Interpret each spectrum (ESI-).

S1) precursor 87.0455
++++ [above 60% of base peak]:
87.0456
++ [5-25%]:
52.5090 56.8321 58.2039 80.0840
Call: Tentative composition C4H7O2-. A better scan would help confirm this. The spectrum may be mixed. RT = 352 s CE 40.

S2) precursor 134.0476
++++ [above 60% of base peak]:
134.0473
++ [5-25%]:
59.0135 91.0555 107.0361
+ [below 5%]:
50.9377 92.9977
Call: Composition C5H4N5-; not identified further. RT = 354 s CE 40.

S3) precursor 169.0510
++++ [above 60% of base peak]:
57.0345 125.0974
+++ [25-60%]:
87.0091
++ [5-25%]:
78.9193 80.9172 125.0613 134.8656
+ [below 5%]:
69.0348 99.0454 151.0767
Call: Tentative composition C8H9O4-. The spectrum may be mixed. RT = 359 s CE 40.

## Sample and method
Organism or sample type: Mus musculus
Instrument: Thermo Q Exactive Plus Orbitrap
Run details: genotype: wild type; treatment: untreated; material: bone marrow-derived macrophages; chromatography: HILIC; XBridge Amide (100 x 4.6mm, 3.5um)
Dataset: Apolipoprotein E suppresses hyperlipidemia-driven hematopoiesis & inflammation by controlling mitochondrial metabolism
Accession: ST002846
